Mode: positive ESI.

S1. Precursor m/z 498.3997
BIG PEAKS: 89.0602 [C4H9O2+]; 133.0859 [C6H13O3+] | MID-SIZE PEAKS: 57.0707 [C4H9+]; 71.0861 [C5H11+]; 85.1017 [C6H13+]; 177.1119 [C8H17O4+] | SMALL PEAKS: 97.1015 [C7H13+]; 189.2155; 209.1159; 251.0229; 277.9303; 453.8495; 454.1885; 481.3762
Result: [M+NH4]+ of C25H52O8; a weak lead is CCCCCCCCCCCOCCOCCOCCOCCOCCOCCOCCO or something close to it. It comes off at 6.7 min.
Chance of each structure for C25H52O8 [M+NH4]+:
68% CCCCCCCCCCCOCCOCCOCCOCCOCCOCCOCCO
32% something else

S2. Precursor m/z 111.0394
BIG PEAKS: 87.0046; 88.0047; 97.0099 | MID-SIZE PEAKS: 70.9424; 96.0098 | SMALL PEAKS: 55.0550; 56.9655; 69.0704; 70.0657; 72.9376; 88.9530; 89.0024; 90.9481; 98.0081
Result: Unassigned. It comes off at 6.2 min.

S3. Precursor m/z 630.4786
BIG PEAKS: 89.0602 [C4H9O2+]; 133.0858 [C6H13O3+] | MID-SIZE PEAKS: 57.0707 [C4H9+]; 71.0861 [C5H11+]; 85.1016 [C6H13+]; 177.1123 [C8H17O4+] | SMALL PEAKS: 73.0653 [C4H9O+]; 81.0551; 84.9657; 100.1292; 117.0914 [C6H13O2+]; 243.2309; 259.7238; 438.6726
Result: [M+NH4]+ of C31H64O11; a weak lead is CCCCCCCCCCCOCCOCCOCCOCCOCCOCCOCCOCCOCCOCCO or something close to it. Likely class: Organooxygen compounds. It comes off at 6.7 min.
Chance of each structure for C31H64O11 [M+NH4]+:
59% CCCCCCCCCCCOCCOCCOCCOCCOCCOCCOCCOCCOCCOCCO
41% something else

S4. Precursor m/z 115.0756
BIG PEAKS: 71.0498 [C4H7O+ (loss of C2H4O)]; 115.0756 [C6H11O2+ precursor] | MID-SIZE PEAKS: 74.9382 | SMALL PEAKS: 55.9351; 56.9654; 70.0658; 71.0298; 72.9378; 73.9383; 74.9315; 80.0350; 90.9482; 92.9486; 110.9589
Result: Likely formula C6H10O2 ([M+H]+, ion C6H11O2+). It comes off at 6.2 min.

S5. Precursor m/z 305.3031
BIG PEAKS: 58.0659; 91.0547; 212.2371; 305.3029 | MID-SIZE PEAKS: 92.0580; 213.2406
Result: Ion formula C21H38N+; adduct and structure open. The selected precursor is its M+1 isotope peak. It comes off at 6.2 min.

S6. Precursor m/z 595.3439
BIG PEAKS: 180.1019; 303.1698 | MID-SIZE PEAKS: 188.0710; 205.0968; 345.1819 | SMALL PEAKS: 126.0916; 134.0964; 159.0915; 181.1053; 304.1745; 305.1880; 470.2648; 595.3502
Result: By mass alone: 159.0915 C10H11N2+, 126.0916 C7H12NO+. It comes off at 4.8 min.

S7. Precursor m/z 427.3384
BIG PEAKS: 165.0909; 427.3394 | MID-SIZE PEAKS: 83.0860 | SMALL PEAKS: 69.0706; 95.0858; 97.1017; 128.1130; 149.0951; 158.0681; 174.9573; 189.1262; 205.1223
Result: By mass alone: 97.1017 C7H13+, 95.0858 C7H11+, 83.0860 C6H11+, 69.0706 C5H9+. It comes off at 8.3 min.

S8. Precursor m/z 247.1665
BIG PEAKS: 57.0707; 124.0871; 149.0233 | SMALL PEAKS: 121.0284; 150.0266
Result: Ion formula C12H19N6+; adduct and structure open. A better scan would help confirm this. Some main peaks are unassigned, so the spectrum may be mixed. It comes off at 8.6 min.

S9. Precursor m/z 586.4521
BIG PEAKS: 89.0602 [C4H9O2+]; 133.0861 [C6H13O3+] | MID-SIZE PEAKS: 57.0705 [C4H9+]; 71.0863 [C5H11+]; 85.1018 [C6H13+]; 177.1123 [C8H17O4+] | SMALL PEAKS: 73.0655 [C4H9O+]; 87.0446 [C4H7O2+]; 97.1018 [C7H13+]; 117.0911 [C6H13O2+]; 155.1788 [C11H23+]; 243.2309; 309.7292; 520.8017
Result: [M+NH4]+ of C29H60O10; a weak lead is CCCCCCCCCCCOCCOCCOCCOCCOCCOCCOCCOCCOCCO or something close to it. It comes off at 6.7 min.
Chance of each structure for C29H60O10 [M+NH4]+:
61% CCCCCCCCCCCOCCOCCOCCOCCOCCOCCOCCOCCOCCO
39% something else

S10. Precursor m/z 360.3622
BIG PEAKS: 91.0546 [C7H7+]; 360.3621 [C25H46N+ precursor] | MID-SIZE PEAKS: 58.0659 [C3H8N+]; 268.2988 | SMALL PEAKS: 141.0315; 161.7991; 172.0162; 221.7791; 237.8460; 324.0113
Result: Likely formula C25H46N ([M]+, ion C25H46N+). A better scan would help confirm this. It comes off at 7.6 min.
Chance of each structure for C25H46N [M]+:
40% (4-ethylphenyl)methyl-dimethyl-tetradecylazanium, CCCCCCCCCCCCCC[N+](C)(C)Cc1ccc(CC)cc1
11% Cetalkonium, CCCCCCCCCCCCCCCC[N+](C)(C)Cc1ccccc1
49% something else

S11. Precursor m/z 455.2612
BIG PEAKS: 413.2660 [C22H36N3NaO3+•]; 414.2694; 455.2624 [C23H36N4NaO4+ precursor] | SMALL PEAKS: 159.0276 [C5H4N4NaO+]; 415.2732; 437.3134
Result: Best ion formula, uncertain: C23H36N4NaO4+. Another ion of the same compound would help confirm this. It comes off at 5.2 min.

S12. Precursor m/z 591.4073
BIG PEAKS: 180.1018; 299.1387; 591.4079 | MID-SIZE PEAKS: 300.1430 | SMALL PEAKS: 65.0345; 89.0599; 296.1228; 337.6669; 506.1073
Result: Ion formula C29H60NaO10+; adduct and structure open. Another ion of the same compound would help confirm this. It comes off at 6.7 min.

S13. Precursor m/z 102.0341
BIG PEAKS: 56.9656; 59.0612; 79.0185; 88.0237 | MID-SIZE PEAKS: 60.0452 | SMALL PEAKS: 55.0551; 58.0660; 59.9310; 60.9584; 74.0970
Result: Unknown. It comes off at 7.2 min.

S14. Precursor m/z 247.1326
BIG PEAKS: 57.0707 [C4H9+ (loss of C11H10O3)]; 124.0871 | MID-SIZE PEAKS: 149.0234 [C8H5O3+ (loss of C7H14)]
Result: Best ion formula, uncertain: C15H19O3+. It comes off at 8.5 min.

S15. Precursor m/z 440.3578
BIG PEAKS: 89.0603 [C4H9O2+]; 133.0859 [C6H13O3+] | MID-SIZE PEAKS: 57.0706 [C4H9+]; 69.0705 [C5H9+]; 71.0862 [C5H11+]; 85.1016 [C6H13+]; 149.0964 [C10H13O+]; 177.1131 [C8H17O4+]; 283.1769; 423.3291 | SMALL PEAKS: 95.0861 [C7H11+]; 109.1015 [C8H13+]; 121.1012 [C9H13+]; 123.1168 [C9H15+]
Result: [M+NH4]+ of C22H46O7; a weak lead is CCCCCCCCCCOCCOCCOCCOCCOCCOCCO or something close to it. It comes off at 6.3 min.
Chance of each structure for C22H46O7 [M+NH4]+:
60% CCCCCCCCCCOCCOCCOCCOCCOCCOCCO
6% CC(C)CCCCCCCOCCOCCOCCOCCOCCOCCO
34% something else

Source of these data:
Organism or sample type: Rattus norvegicus
Mass spectrometer: Q Exactive
Run details: extract: methanol-water methanol-water (1:1); method: C18 reverse phase, positive mode, Q Exactive; time: time point 3; strain: Sprague Dawley; sleep: sleep deprivation; latitude and longitude as deposited: 42.06 N, 87.67 W; treatment: prebiotic diet (GOS and polydextrose); material: feces
Title: ONR Primary - Stool and Plasma
Tags: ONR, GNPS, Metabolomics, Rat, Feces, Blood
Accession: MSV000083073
